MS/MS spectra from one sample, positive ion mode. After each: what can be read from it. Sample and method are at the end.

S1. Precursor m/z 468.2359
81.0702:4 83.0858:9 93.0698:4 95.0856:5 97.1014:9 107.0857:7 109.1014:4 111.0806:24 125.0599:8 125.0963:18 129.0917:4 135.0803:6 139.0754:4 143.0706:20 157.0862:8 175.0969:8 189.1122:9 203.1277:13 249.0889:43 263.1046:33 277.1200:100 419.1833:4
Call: Ion C21H39ClNO8+, likely [M+NH4]+ of C21H35ClO8; structure open. Confidence 0.70. RT = 623 s.
Peak formulas, by exact mass: 277.1200: C13H22ClO4+; 263.1046: C12H20ClO4+; 249.0889: C11H18ClO4+; 203.1277: C10H19O4+; 189.1122: C9H17O4+; 175.0969: C8H15O4+; 157.0862: C8H13O3+; 143.0706: C7H11O3+; 139.0754: C8H11O2+; 135.0803: C9H11O+; 125.0963: C8H13O+; 125.0599: C7H9O2+; 111.0806: C7H11O+; 109.1014: C8H13+; 107.0857: C8H11+; 97.1014: C7H13+; 95.0856: C7H11+; 93.0698: C7H9+; 83.0858: C6H11+

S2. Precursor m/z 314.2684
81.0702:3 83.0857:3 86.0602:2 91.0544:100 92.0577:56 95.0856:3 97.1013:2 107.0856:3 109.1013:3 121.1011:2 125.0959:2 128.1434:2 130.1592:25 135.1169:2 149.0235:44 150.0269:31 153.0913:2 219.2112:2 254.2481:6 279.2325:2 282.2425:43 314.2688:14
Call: Ion C18H36NO3+, likely [M+H]+ of C18H35NO3; structure open. A better scan would help confirm this. Confidence 0.77. RT = 630 s.
Peak formulas, by exact mass: 314.2688: precursor; 282.2425: C17H32NO2+; 254.2481: C16H32NO+; 130.1592: C8H20N+; 91.0544: C7H7+

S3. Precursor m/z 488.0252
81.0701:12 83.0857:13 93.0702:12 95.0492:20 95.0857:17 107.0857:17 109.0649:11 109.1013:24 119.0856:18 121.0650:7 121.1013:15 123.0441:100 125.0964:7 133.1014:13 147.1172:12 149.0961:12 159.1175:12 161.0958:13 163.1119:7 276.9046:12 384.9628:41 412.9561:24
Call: Fragments with one fitting formula: 163.1119 C11H15O+, 159.1175 C12H15+, 149.0961 C10H13O+, 147.1172 C11H15+, 133.1014 C10H13+, 125.0964 C8H13O+, 123.0441 C7H7O2+, 121.1013 C9H13+, 121.0650 C8H9O+, 119.0856 C9H11+, 109.1013 C8H13+, 109.0649 C7H9O+, 107.0857 C8H11+, 95.0857 C7H11+, 95.0492 C6H7O+, 93.0702 C7H9+, 83.0857 C6H11+, 81.0701 C6H9+. RT = 638 s

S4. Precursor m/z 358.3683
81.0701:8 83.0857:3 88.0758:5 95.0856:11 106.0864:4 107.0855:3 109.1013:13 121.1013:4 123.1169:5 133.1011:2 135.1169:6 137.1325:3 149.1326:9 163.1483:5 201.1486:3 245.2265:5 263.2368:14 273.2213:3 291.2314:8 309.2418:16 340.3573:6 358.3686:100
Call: Best ion formula, uncertain: C22H48NO2+. This spectrum alone may not be enough to confirm it. Confidence 0.70. RT = 631 s.
Peak formulas, by exact mass: 358.3686: precursor; 340.3573: C22H46NO+; 163.1483: C12H19+; 149.1326: C11H17+; 137.1325: C10H17+; 135.1169: C10H15+; 123.1169: C9H15+; 121.1013: C9H13+; 109.1013: C8H13+; 107.0855: C8H11+; 95.0856: C7H11+; 83.0857: C6H11+; 81.0701: C6H9+

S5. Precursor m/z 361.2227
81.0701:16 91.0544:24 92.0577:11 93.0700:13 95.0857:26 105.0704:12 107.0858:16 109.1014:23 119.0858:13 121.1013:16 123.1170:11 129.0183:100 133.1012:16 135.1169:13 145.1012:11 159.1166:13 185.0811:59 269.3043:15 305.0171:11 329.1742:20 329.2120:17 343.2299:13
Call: Likely Tributyl citrate, CCCCOC(=O)CC(O)(CC(=O)OCCCC)C(=O)OCCCC or a close isomer (C18H32O7, [M+H]+). A better scan would help confirm this. Confidence 0.89. RT = 633 s.
Peak formulas, by exact mass: 185.0811: C9H13O4+; 159.1166: C12H15+; 145.1012: C11H13+; 135.1169: C10H15+; 133.1012: C10H13+; 129.0183: C5H5O4+; 123.1170: C9H15+; 121.1013: C9H13+; 119.0858: C9H11+; 109.1014: C8H13+; 107.0858: C8H11+; 105.0704: C8H9+; 95.0857: C7H11+; 93.0700: C7H9+; 91.0544: C7H7+; 81.0701: C6H9+
Candidates for C18H32O7 [M+H]+, with the chance of each: 0.24 Tributyl citrate, CCCCOC(=O)CC(O)(CC(=O)OCCCC)C(=O)OCCCC; 0.03 tris(2-methylpropyl) 2-hydroxypropane-1,2,3-tricarboxylate, CC(C)COC(=O)CC(O)(CC(=O)OCC(C)C)C(=O)OCC(C)C; 0.73 other

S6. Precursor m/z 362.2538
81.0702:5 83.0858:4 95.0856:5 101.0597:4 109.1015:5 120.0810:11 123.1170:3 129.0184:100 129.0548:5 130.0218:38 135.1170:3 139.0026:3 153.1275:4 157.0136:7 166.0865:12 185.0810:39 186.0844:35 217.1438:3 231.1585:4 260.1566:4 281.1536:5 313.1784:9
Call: Ion C18H36NO6+, likely [M+NH4]+ of C18H32O6; structure open. Likely class: Fatty Acyls. A better scan would help confirm this. Confidence 0.87. RT = 632 s.
Peak formulas, by exact mass: 185.0810: C9H13O4+; 166.0865: C9H12NO2+; 157.0136: C6H5O5+; 129.0548: C6H9O3+; 129.0184: C5H5O4+; 109.1015: C8H13+; 95.0856: C7H11+; 81.0702: C6H9+

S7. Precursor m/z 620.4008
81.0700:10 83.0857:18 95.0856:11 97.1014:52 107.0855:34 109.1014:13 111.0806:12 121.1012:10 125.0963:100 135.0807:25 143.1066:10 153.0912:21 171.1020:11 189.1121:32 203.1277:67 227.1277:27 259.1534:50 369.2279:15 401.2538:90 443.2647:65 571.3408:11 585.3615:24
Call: Tentative formulas, best first: C31H58NO11+ (93% of fragment height). Top candidate: [M+NH4]+ of C31H54O11. Under C31H58NO11+: peaks explained: 443.2647 C23H39O8+, 401.2538 C21H37O7+, 369.2279 C20H33O6+, 259.1534 C13H23O5+, 227.1277 C12H19O4+, 203.1277 C10H19O4+, 189.1121 C9H17O4+, 171.1020 C9H15O3+, 153.0912 C9H13O2+, 143.1066 C8H15O2+, 135.0807 C9H11O+, 125.0963 C8H13O+, 121.1012 C9H13+, 111.0806 C7H11O+, 109.1014 C8H13+, 107.0855 C8H11+, 97.1014 C7H13+, 95.0856 C7H11+, 83.0857 C6H11+, 81.0700 C6H9+. RT = 632 s

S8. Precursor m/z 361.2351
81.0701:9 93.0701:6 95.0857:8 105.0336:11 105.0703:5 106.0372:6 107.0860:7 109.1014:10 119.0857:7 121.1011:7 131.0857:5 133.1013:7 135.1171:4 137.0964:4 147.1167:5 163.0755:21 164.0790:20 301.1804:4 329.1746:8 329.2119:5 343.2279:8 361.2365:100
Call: Ion C20H34NaO4+, likely [M+Na]+ of C20H34O4; structure open. A better scan would help confirm this. Confidence 0.88. RT = 627 s.
Peak formulas, by exact mass: 361.2365: precursor; 163.0755: C10H11O2+; 147.1167: C11H15+; 137.0964: C9H13O+; 135.1171: C10H15+; 133.1013: C10H13+; 131.0857: C10H11+; 121.1011: C9H13+; 119.0857: C9H11+; 109.1014: C8H13+; 107.0860: C8H11+; 105.0703: C8H9+; 105.0336: C7H5O+; 95.0857: C7H11+; 93.0701: C7H9+; 81.0701: C6H9+

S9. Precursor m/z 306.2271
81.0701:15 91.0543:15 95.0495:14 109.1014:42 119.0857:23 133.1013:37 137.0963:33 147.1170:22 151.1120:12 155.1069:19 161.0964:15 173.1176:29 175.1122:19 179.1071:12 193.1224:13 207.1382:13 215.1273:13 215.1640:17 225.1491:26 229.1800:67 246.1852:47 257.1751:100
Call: Best ion formula, uncertain: C15H32NO5+. Another ion of the same compound would help confirm this. Confidence 0.79. RT = 609 s.
Peak formulas, by exact mass: 257.1751: C14H25O4+; 229.1800: C13H25O3+; 225.1491: C13H21O3+; 215.1640: C12H23O3+; 207.1382: C13H19O2+; 193.1224: C12H17O2+; 175.1122: C12H15O+; 173.1176: C9H17O3+; 161.0964: C11H13O+; 155.1069: C9H15O2+; 151.1120: C10H15O+; 147.1170: C11H15+; 137.0963: C9H13O+; 133.1013: C10H13+; 119.0857: C9H11+; 109.1014: C8H13+; 95.0495: C6H7O+; 91.0543: C7H7+; 81.0701: C6H9+

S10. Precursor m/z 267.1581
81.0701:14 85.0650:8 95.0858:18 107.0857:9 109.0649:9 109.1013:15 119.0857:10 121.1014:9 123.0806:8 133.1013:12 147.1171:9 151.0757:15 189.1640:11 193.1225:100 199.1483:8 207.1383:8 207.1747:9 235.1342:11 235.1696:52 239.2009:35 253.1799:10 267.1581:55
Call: Ion C13H24NaO4+, likely [M+Na]+ of C13H24O4; structure open. Another ion of the same compound would help confirm this. Confidence 0.82. RT = 608 s.
Peak formulas, by exact mass: 267.1581: precursor; 207.1383: C13H19O2+; 193.1225: C12H17O2+; 147.1171: C11H15+; 133.1013: C10H13+; 123.0806: C8H11O+; 121.1014: C9H13+; 119.0857: C9H11+; 109.1013: C8H13+; 109.0649: C7H9O+; 107.0857: C8H11+; 95.0858: C7H11+; 85.0650: C5H9O+; 81.0701: C6H9+

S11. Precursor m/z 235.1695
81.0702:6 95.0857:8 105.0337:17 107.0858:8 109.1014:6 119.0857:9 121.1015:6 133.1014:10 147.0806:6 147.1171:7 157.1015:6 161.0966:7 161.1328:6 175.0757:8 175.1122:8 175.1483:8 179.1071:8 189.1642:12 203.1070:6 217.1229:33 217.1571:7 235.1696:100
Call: The ion is C15H23O2+. Confidence 1.00. RT = 607 s.
Peak formulas, by exact mass: 235.1696: precursor; 189.1642: C14H21+; 179.1071: C11H15O2+; 175.1483: C13H19+; 175.1122: C12H15O+; 161.1328: C12H17+; 161.0966: C11H13O+; 157.1015: C12H13+; 147.1171: C11H15+; 147.0806: C10H11O+; 133.1014: C10H13+; 121.1015: C9H13+; 119.0857: C9H11+; 109.1014: C8H13+; 107.0858: C8H11+; 105.0337: C7H5O+; 95.0857: C7H11+; 81.0702: C6H9+

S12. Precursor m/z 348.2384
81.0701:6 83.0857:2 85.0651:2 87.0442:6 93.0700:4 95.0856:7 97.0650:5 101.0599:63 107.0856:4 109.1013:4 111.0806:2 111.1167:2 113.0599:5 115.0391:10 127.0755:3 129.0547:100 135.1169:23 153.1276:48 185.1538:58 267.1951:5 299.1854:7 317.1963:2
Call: [M+NH4]+ of C17H30O6; a weak lead is 6-(5-hexoxy-5-oxopentanoyl)oxyhexanoic acid, CCCCCCOC(=O)CCCC(=O)OCCCCCC(=O)O or something close to it. Likely class: Fatty Acyls. Confidence 0.52. RT = 618 s.
Peak formulas, by exact mass: 299.1854: C16H27O5+; 267.1951: C16H27O3+; 185.1538: C11H21O2+; 153.1276: C10H17O+; 135.1169: C10H15+; 129.0547: C6H9O3+; 115.0391: C5H7O3+; 113.0599: C6H9O2+; 107.0856: C8H11+; 101.0599: C5H9O2+; 97.0650: C6H9O+; 95.0856: C7H11+; 87.0442: C4H7O2+; 81.0701: C6H9+

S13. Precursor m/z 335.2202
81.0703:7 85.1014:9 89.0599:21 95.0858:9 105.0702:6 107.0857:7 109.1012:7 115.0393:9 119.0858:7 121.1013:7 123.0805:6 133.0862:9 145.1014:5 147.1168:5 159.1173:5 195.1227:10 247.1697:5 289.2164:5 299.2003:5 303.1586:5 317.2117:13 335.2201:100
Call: Best ion formula, uncertain: C18H32NaO4+. Another ion of the same compound would help confirm this. Confidence 0.81. RT = 609 s.
Peak formulas, by exact mass: 335.2201: precursor; 247.1697: C16H23O2+; 159.1173: C12H15+; 147.1168: C11H15+; 145.1014: C11H13+; 123.0805: C8H11O+; 121.1013: C9H13+; 119.0858: C9H11+; 115.0393: C5H7O3+; 109.1012: C8H13+; 107.0857: C8H11+; 105.0702: C8H9+; 95.0858: C7H11+; 85.1014: C6H13+; 81.0703: C6H9+

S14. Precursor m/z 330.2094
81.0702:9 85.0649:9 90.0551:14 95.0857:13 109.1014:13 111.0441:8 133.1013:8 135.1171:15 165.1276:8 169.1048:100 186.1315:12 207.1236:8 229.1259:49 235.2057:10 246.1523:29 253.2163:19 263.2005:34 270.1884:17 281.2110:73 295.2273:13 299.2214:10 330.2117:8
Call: Ion C17H32NO3S+, likely [M+H]+ of C17H31NO3S; structure open. Confidence 0.87. RT = 628 s.
Peak formulas, by exact mass: 330.2117: precursor; 281.2110: C17H29O3+; 270.1884: C15H28NOS+; 263.2005: C17H27O2+; 253.2163: C16H29O2+; 246.1523: C12H24NO2S+; 235.2057: C16H27O+; 229.1259: C12H21O2S+; 186.1315: C10H20NS+; 169.1048: C10H17S+; 165.1276: C11H17O+; 135.1171: C10H15+; 133.1013: C10H13+; 111.0441: C6H7O2+; 109.1014: C8H13+; 95.0857: C7H11+; 90.0551: C3H8NO2+; 85.0649: C5H9O+; 81.0702: C6H9+

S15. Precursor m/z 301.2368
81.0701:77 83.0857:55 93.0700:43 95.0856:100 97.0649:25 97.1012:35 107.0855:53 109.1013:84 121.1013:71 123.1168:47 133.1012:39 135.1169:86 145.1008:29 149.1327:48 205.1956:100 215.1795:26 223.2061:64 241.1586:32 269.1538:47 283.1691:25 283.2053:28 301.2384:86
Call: Ion C17H33O4+, likely [M+H]+ of C17H32O4; structure open. Confidence 0.72. RT = 640 s.
Peak formulas, by exact mass: 301.2384: precursor; 223.2061: C15H27O+; 215.1795: C16H23+; 205.1956: C15H25+; 149.1327: C11H17+; 145.1008: C11H13+; 135.1169: C10H15+; 133.1012: C10H13+; 123.1168: C9H15+; 121.1013: C9H13+; 109.1013: C8H13+; 107.0855: C8H11+; 97.1012: C7H13+; 97.0649: C6H9O+; 95.0856: C7H11+; 93.0700: C7H9+; 83.0857: C6H11+; 81.0701: C6H9+

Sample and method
Source given for the study: environmental samples
Acquired on: Q-Exactive
Preparation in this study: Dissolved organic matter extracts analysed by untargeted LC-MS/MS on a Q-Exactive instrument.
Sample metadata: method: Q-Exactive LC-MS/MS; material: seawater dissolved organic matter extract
Dataset: DOM Scripps Pier - 02162016
